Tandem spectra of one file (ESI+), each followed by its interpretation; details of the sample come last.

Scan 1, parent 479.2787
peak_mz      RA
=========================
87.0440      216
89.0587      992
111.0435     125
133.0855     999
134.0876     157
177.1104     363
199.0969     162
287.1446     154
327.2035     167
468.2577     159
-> By mass alone: 89.0587 C4H9O2+, 87.0440 C4H7O2+. RT = 3.2 min

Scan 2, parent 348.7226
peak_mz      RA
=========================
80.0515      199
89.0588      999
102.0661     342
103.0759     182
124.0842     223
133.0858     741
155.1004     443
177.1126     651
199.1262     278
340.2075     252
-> By mass alone: 103.0759 C5H11O2+, 89.0588 C4H9O2+. RT = 3.2 min

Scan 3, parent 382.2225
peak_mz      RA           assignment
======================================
87.0437      242          C4H7O2+
89.0589      999          C4H9O2+
133.0853     742          C6H13O3+
134.0901     114
144.0765     439
166.0896     228
177.1118     168          C8H17O4+
188.1023     413
210.1164     178
373.2165     287
-> Tentative composition C20H32NO6+. A better scan would help confirm this. (p = 0.75). RT = 3.2 min

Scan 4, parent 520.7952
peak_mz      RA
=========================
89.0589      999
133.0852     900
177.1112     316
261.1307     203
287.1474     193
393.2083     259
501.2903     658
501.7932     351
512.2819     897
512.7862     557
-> By mass alone: 89.0589 C4H9O2+. RT = 3.3 min

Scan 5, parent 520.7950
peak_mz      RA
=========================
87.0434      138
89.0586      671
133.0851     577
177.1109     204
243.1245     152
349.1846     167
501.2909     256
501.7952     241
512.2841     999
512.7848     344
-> By mass alone: 89.0586 C4H9O2+, 87.0434 C4H7O2+. RT = 3.3 min

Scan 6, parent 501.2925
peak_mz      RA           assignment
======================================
87.0431      160          C4H7O2+
89.0588      999          C4H9O2+
133.0854     854          C6H13O3+
177.1104     354
199.0952     197          C10H15O4+
239.1472     144          C10H23O6+
243.1233     258          C12H19O5+
287.1451     225
490.2682     242
498.2500     150
-> Tentative composition C22H45O12+. A better scan would help confirm this. (p = 0.83). RT = 3.3 min

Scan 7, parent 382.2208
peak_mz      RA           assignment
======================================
87.0442      189          C4H7O2+
89.0588      999          C4H9O2+
99.0422      158
122.0632     148
133.0858     757          C6H13O3+
144.0777     200
166.0937     169
177.1125     225          C8H17O4+
219.1240     256          C13H17NO2+•
241.1326     126
-> Tentative composition C20H32NO6+. A better scan would help confirm this. (p = 0.66). RT = 3.2 min

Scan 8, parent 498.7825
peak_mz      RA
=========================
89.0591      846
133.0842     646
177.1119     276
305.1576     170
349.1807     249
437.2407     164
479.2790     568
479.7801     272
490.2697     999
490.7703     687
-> By mass alone: 89.0591 C4H9O2+. RT = 3.2 min

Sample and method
Source: Homo sapiens
Mass spectrometer: maXis impact HD
Material: stool (fecal swab)
Method: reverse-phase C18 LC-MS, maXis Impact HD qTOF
Extract: 90% ethanol-water
Dataset: American Gut Phase 1 - Metabolomics
Accession: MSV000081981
